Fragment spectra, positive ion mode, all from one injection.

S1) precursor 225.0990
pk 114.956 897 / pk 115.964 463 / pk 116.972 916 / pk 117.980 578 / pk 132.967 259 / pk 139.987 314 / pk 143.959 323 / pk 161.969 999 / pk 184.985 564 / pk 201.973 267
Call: Likely inorganic or metal-containing ion. A better scan would help confirm this. Retention 567 s.

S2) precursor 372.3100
pk 55.055 68 C4H7+ / pk 57.071 157 C4H9+ / pk 71.086 91 C5H11+ / pk 73.029 109 C3H5O2+ / pk 89.060 160 / pk 95.086 79 C7H11+ / pk 184.073 219 / pk 283.262 999 C18H35O2+ (loss of C3H7NO2) / pk 344.175 296 / pk 356.211 576
Call: Ion formula probably C21H42NO4+. A better scan would help confirm this. Retention 571 s.

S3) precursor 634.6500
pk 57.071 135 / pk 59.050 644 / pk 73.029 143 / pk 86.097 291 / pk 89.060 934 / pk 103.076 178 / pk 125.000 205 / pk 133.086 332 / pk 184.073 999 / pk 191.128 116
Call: Low-mass fragments fit 89.060 C4H9O2+, 86.097 C5H12N+, 73.029 C3H5O2+, 59.050 C3H7O+, 57.071 C4H9+. Retention 564 s.

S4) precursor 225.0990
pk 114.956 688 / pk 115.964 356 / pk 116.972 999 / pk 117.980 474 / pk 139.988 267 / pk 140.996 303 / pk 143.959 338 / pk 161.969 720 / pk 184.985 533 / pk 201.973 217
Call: Likely inorganic or metal-containing ion. A better scan would help confirm this. Retention 564 s.

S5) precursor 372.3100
pk 57.071 78 C4H9+ / pk 71.086 73 C5H11+ / pk 73.029 181 C3H5O2+ / pk 89.060 53 / pk 95.086 67 C7H11+ / pk 133.086 64 / pk 184.073 154 / pk 283.263 999 C18H35O2+ (loss of C3H7NO2) / pk 344.175 238 / pk 356.212 471
Call: Ion formula probably C21H42NO4+. A better scan would help confirm this. Retention 570 s.

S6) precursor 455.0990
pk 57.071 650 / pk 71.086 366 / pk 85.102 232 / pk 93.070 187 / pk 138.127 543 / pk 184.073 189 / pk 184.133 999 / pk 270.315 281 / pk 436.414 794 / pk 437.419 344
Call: Low-mass fragments fit 93.070 C7H9+, 85.102 C6H13+, 71.086 C5H11+, 57.071 C4H9+. Retention 569 s.

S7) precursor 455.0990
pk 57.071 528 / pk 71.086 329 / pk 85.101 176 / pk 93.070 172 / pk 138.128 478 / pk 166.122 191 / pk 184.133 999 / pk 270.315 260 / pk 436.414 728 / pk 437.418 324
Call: Low-mass fragments fit 93.070 C7H9+, 85.101 C6H13+, 71.086 C5H11+, 57.071 C4H9+. Retention 566 s.

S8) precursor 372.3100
pk 57.071 151 C4H9+ / pk 71.086 64 C5H11+ / pk 85.101 65 C6H13+ / pk 89.060 151 / pk 95.086 66 C7H11+ / pk 184.074 81 / pk 283.263 999 C18H35O2+ (loss of C3H7NO2) / pk 327.200 70 / pk 344.176 259 / pk 356.212 435
Call: Ion formula probably C21H42NO4+. A better scan would help confirm this. Retention 569 s.

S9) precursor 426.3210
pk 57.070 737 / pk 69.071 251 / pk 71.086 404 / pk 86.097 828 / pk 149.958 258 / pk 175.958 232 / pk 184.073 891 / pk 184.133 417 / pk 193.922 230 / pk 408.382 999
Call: Low-mass fragments fit 86.097 C5H12N+, 71.086 C5H11+, 69.071 C5H9+, 57.070 C4H9+. Retention 571 s.

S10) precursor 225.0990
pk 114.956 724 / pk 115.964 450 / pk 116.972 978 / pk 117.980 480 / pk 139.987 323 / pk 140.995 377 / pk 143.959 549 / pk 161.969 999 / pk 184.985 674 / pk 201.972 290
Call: Likely inorganic or metal-containing ion. A better scan would help confirm this. Retention 570 s.

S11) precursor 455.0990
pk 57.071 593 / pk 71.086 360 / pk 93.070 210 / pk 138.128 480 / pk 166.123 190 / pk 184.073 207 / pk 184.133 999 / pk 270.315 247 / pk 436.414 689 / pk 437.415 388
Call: Low-mass fragments fit 138.128 C9H16N+, 93.070 C7H9+, 71.086 C5H11+, 57.071 C4H9+. Retention 570 s.

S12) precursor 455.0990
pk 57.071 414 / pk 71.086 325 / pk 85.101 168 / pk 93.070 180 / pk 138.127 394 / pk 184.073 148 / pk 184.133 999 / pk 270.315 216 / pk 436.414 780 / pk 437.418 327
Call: Low-mass fragments fit 93.070 C7H9+, 85.101 C6H13+, 71.086 C5H11+, 57.071 C4H9+. Retention 567 s.

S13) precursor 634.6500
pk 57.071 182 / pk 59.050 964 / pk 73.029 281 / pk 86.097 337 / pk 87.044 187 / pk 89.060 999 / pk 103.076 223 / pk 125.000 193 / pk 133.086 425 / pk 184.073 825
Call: Low-mass fragments fit 89.060 C4H9O2+, 87.044 C4H7O2+, 86.097 C5H12N+, 73.029 C3H5O2+, 59.050 C3H7O+, 57.071 C4H9+. Retention 565 s.

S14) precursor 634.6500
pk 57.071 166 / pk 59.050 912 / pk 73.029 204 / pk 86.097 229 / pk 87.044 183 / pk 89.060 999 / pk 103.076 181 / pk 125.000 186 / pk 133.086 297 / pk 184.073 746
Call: Low-mass fragments fit 89.060 C4H9O2+, 87.044 C4H7O2+, 86.097 C5H12N+, 73.029 C3H5O2+, 59.050 C3H7O+, 57.071 C4H9+. Retention 567 s.

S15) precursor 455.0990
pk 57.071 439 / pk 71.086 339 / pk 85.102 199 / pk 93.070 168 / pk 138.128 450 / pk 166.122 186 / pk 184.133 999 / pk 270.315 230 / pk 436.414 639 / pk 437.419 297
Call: Low-mass fragments fit 93.070 C7H9+, 85.102 C6H13+, 71.086 C5H11+, 57.071 C4H9+. Retention 564 s.

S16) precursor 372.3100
pk 55.055 60 C4H7+ / pk 57.071 178 C4H9+ / pk 73.029 252 C3H5O2+ / pk 89.060 49 / pk 95.086 80 C7H11+ / pk 184.073 201 / pk 283.233 73 / pk 283.263 999 C18H35O2+ (loss of C3H7NO2) / pk 344.174 215 / pk 356.212 565
Call: Ion formula probably C21H42NO4+. A better scan would help confirm this. Retention 567 s.

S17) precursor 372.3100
pk 57.071 255 C4H9+ / pk 71.086 75 C5H11+ / pk 73.029 162 C3H5O2+ / pk 89.060 68 / pk 133.086 77 / pk 184.073 295 / pk 283.262 999 C18H35O2+ (loss of C3H7NO2) / pk 327.202 54 / pk 344.176 205 / pk 356.211 432
Call: Ion formula probably C21H42NO4+. Retention 564 s.

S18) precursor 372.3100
pk 57.071 195 C4H9+ / pk 71.086 82 C5H11+ / pk 73.029 142 C3H5O2+ / pk 81.071 78 C6H9+ / pk 89.060 142 / pk 184.073 206 / pk 283.262 999 C18H35O2+ (loss of C3H7NO2) / pk 311.293 54 C20H39O2+ (loss of CH3NO2) / pk 344.175 274 / pk 356.211 549
Call: Ion formula probably C21H42NO4+. A better scan would help confirm this. Retention 566 s.

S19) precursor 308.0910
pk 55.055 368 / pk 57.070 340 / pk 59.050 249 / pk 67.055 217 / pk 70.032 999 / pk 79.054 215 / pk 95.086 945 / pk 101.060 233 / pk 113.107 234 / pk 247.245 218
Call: Ion formula probably C18H14NO4+. A better scan would help confirm this. Retention 569 s.

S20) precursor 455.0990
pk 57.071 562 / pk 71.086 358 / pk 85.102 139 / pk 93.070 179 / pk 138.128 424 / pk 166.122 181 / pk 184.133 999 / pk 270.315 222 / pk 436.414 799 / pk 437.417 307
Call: Low-mass fragments fit 93.070 C7H9+, 85.102 C6H13+, 71.086 C5H11+, 57.071 C4H9+. Retention 568 s.

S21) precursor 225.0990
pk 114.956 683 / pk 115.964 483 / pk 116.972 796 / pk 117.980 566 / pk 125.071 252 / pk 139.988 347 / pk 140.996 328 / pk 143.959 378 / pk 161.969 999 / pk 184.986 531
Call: Likely inorganic or metal-containing ion. A better scan would help confirm this. Retention 568 s.

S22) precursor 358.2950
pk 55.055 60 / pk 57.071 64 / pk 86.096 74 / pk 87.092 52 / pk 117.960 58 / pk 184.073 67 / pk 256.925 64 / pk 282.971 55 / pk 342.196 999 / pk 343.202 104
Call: Ion formula probably C20H40NO4+. Another ion of the same compound would help confirm this. Retention 569 s.

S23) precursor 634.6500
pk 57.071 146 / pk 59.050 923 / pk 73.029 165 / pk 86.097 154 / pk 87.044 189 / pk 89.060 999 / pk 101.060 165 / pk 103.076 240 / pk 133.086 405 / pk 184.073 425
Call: Low-mass fragments fit 89.060 C4H9O2+, 87.044 C4H7O2+, 86.097 C5H12N+, 73.029 C3H5O2+, 59.050 C3H7O+, 57.071 C4H9+. Retention 568 s.

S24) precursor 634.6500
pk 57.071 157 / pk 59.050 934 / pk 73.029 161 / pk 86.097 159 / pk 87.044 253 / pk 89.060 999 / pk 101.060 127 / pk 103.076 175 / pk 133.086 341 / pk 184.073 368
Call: Low-mass fragments fit 89.060 C4H9O2+, 87.044 C4H7O2+, 86.097 C5H12N+, 73.029 C3H5O2+, 59.050 C3H7O+, 57.071 C4H9+. Retention 570 s.

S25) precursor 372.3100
pk 57.071 204 C4H9+ / pk 69.071 70 C5H9+ / pk 71.086 177 C5H11+ / pk 73.029 151 C3H5O2+ / pk 81.070 77 C6H9+ / pk 89.060 87 / pk 184.074 228 / pk 283.263 999 C18H35O2+ (loss of C3H7NO2) / pk 344.176 200 / pk 356.211 520
Call: Ion formula probably C21H42NO4+. A better scan would help confirm this. Retention 565 s.

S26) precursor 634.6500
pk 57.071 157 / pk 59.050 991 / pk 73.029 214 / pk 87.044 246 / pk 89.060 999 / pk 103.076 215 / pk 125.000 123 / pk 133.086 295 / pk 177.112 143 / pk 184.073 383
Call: Low-mass fragments fit 89.060 C4H9O2+, 87.044 C4H7O2+, 73.029 C3H5O2+, 59.050 C3H7O+, 57.071 C4H9+. Retention 569 s.

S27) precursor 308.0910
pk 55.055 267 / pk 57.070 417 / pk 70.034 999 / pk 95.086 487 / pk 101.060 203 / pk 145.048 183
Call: Ion formula probably C18H14NO4+. A better scan would help confirm this. Retention 566 s.

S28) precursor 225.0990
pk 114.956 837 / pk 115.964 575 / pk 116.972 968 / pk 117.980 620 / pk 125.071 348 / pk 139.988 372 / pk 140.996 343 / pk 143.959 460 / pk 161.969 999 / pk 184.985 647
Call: Likely inorganic or metal-containing ion. A better scan would help confirm this. Retention 569 s.

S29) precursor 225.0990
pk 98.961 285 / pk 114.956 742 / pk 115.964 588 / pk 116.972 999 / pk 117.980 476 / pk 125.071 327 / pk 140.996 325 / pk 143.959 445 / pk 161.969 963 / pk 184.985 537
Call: Likely inorganic or metal-containing ion. A better scan would help confirm this. Retention 566 s.

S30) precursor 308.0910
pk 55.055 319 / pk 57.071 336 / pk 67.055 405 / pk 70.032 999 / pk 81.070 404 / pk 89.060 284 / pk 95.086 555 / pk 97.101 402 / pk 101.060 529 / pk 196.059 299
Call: Ion formula probably C18H14NO4+. A better scan would help confirm this. Retention 571 s.

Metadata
Sample origin: Papio
Acquired on: Q Exactive
Preparation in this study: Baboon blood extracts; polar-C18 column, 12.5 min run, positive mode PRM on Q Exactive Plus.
Material: blood
Method: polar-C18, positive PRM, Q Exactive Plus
Project: Massive UTEP BB Pos PRM 04192019
